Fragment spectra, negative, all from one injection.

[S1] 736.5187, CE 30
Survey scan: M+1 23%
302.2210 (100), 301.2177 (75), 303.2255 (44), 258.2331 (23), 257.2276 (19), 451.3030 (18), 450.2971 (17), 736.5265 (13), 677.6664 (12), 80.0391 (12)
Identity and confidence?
Best ion formula, uncertain: C42H73NO7P-. What was isolated is the M+2 isotope of that ion. It comes off at 749 s.

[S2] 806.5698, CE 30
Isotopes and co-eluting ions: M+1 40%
303.2329 (100, C20H31O2-), 295.2643 (51, C19H35O2-), 281.2490 (9, C18H33O2-), 806.5721 (9, precursor), 304.2377 (7), 168.0436 (6, C4H11NO4P-), 520.3415 (6, C26H51NO7P-), 224.0699 (4, C7H15NO5P-), 296.2683 (3), 101.1281 (3), 494.2510 (3), 502.3318 (3), 472.7819 (2), 296.3421 (2), 371.7443 (2), 111.9950 (2), 140.9190 (2), 237.1439 (2)
Annotation?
Probably PC 38:5, C46H82NO8P, as [M-H]-. Estimated probability 0.89. It comes off at 750 s.

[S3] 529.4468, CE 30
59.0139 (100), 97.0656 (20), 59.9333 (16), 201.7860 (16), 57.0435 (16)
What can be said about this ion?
Candidate ion formulas, none certain: C31H61O6- 0.71. Assuming C31H61O6-: main product ions: 97.0656 C6H9O-, 59.0139 C2H3O2-. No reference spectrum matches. The spectrum may be mixed. It comes off at 751 s.

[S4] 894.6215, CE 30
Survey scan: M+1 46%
305.2483 (100, C20H33O2-), 307.2640 (37, C20H35O2-), 191.8323 (14), 180.5654 (12)
What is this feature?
Tentatively the lipid PS 44:4 (C50H90NO10P, [M-H]-). Estimated probability 0.51. It comes off at 756 s.

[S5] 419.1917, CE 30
59.0137 (100, C2H3O2-), 97.0659 (29, C6H9O-), 259.0566 (23), 113.0616 (21, C6H9O2-), 362.1268 (18)
Which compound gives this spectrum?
Best ion formula, uncertain: C19H31O10-. Estimated probability 0.85. The spectrum may be mixed. It comes off at 756 s.

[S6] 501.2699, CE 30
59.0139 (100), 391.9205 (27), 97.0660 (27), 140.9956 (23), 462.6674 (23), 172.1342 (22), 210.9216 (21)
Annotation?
No formula scored well. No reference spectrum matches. The spectrum may be mixed. It comes off at 758 s.

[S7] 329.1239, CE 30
59.0139 (100, C2H3O2-), 87.0091 (27, C3H3O3-), 143.0717 (26, C7H11O3-), 99.0447 (22, C5H7O2-), 295.2281 (21), 311.1507 (19)
Best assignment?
Best ion formula, uncertain: C15H21O8-. A better scan would help confirm this. Estimated probability 0.88. The spectrum may be mixed. It comes off at 758 s.

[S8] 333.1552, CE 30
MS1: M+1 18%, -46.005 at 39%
59.0137 (100, C2H3O2-), 87.0086 (27, C3H3O3-), 58.8811 (18), 136.2488 (15)
What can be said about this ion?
Best ion formula, uncertain: C15H25O8-. Estimated probability 0.57. It comes off at 760 s.

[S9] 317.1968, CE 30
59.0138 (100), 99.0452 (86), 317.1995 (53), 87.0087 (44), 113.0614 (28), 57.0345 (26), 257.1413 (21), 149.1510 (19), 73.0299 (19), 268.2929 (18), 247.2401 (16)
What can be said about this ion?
Candidate ion formulas, none certain: C16H29O6- 0.80. Assuming C16H29O6-: fragments: 113.0614 C6H9O2-, 99.0452 C5H7O2-, 87.0087 C3H3O3-, 73.0299 C3H5O2-, 59.0138 C2H3O2-, 57.0345 C3H5O-. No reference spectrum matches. The spectrum may be mixed. It comes off at 762 s.

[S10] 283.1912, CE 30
283.1945 (100, precursor), 83.0501 (82, C5H7O-), 57.0345 (45, C3H5O-), 239.2013 (41, C15H27O2- (CO2 lost)), 99.0448 (38, C5H7O2-), 265.1797 (31), 97.0653 (28, C6H9O-), 59.0136 (28, C2H3O2-)
What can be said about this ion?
C16H27O4-; most likely C16H28O4 as [M-H]-. No structure assigned. Estimated probability 0.86. The spectrum may be mixed. It comes off at 767 s.

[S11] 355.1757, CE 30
59.0139 (100, C2H3O2-), 87.0087 (94, C3H3O3-)
Annotation?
Best ion formula, uncertain: C18H27O7-. Estimated probability 0.56. The spectrum may be mixed. It comes off at 767 s.

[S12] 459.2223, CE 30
59.0138 (100, C2H3O2-), 113.0608 (30, C6H9O2-), 97.0660 (29, C6H9O-), 245.7632 (21), 404.9391 (20)
Which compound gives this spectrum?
The ion is C22H35O10-. A better scan would help confirm this. Estimated probability 0.91. The spectrum may be mixed. It comes off at 767 s.

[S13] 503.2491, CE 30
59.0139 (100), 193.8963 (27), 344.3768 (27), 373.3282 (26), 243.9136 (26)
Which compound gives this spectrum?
Best ion formula, uncertain: C24H39O11-. This ion alone may not settle the call. Some main peaks are unassigned, so the spectrum may be mixed. The spectrum may be mixed. It comes off at 769 s.

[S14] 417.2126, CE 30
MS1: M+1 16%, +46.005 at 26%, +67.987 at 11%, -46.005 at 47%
59.0138 (100, C2H3O2-), 87.0089 (15, C3H3O3-), 126.9500 (10), 89.6505 (10)
What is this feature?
The ion is C20H33O9-. A better scan would help confirm this. Estimated probability 0.96. It comes off at 769 s.

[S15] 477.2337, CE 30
59.0137 (100, C2H3O2-), 97.0659 (36, C6H9O-), 57.0348 (35, C3H5O-), 113.0613 (31, C6H9O2-), 99.0458 (21, C5H7O2-), 205.8354 (19), 127.1205 (19), 195.7747 (19), 153.0918 (17, C9H13O2-), 57.9755 (17)
Best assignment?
Best ion formula, uncertain: C22H37O11-. Estimated probability 0.68. The spectrum may be mixed. It comes off at 769 s.

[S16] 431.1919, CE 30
59.0138 (100, C2H3O2-), 87.0087 (43, C3H3O3-), 97.0660 (27, C6H9O-), 113.0605 (23, C6H9O2-), 296.8193 (19)
What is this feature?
Best ion formula, uncertain: C20H31O10-. Estimated probability 0.84. The spectrum may be mixed. It comes off at 770 s.

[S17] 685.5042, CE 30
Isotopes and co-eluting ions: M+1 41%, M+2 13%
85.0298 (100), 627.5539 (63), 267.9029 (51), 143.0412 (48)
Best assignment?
Best ion formula, uncertain: C42H69O7-. A better scan would help confirm this. Some main peaks are unassigned, so the spectrum may be mixed. It comes off at 770 s.

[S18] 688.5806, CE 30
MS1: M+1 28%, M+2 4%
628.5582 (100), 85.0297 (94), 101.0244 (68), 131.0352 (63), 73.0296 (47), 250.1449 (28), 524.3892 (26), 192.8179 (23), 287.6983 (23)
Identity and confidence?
Best ion formula, uncertain: C40H79O8-. What was isolated is the M+1 isotope of that ion. Estimated probability 0.73. It comes off at 771 s.

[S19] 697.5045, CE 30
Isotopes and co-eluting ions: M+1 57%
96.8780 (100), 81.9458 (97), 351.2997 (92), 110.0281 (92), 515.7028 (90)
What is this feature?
Likely inorganic or metal-containing ion. Estimated probability 0.65. It comes off at 771 s.

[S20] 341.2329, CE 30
341.2338 (100, precursor), 59.0140 (78, C2H3O2-), 177.6906 (33), 81.2579 (32)
Annotation?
The ion is C19H33O5-. A better scan would help confirm this. Estimated probability 0.91. The spectrum may be mixed. It comes off at 771 s.

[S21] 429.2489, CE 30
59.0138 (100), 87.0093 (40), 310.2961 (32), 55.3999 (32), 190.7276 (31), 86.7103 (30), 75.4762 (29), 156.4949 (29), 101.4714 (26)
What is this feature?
Best ion formula, uncertain: C22H37O8-. Some main peaks are unassigned, so the spectrum may be mixed. The spectrum may be mixed. It comes off at 772 s.

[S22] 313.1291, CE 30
59.0137 (100, C2H3O2-), 91.0223 (42), 87.0083 (35, C3H3O3-), 139.9923 (22), 112.8402 (21), 50.9265 (20), 67.8844 (20), 127.0395 (18, C6H7O3-)
Identity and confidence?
Best ion formula, uncertain: C15H21O7-. A better scan would help confirm this. Estimated probability 0.85. The spectrum may be mixed. It comes off at 772 s.

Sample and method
Source: Caenorhabditis elegans
Mass spectrometer: Thermo Orbitrap ID-X Tribrid
Study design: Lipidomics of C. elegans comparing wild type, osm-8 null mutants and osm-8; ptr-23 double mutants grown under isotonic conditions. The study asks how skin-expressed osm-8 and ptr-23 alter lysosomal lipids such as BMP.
Time: day 1 adult
Method: negative mode lipidomics, C18
Genotype: wild type
Material: whole worms (day 1 adults)
Medium: NGM plates with OP50, 51 mM NaCl
Data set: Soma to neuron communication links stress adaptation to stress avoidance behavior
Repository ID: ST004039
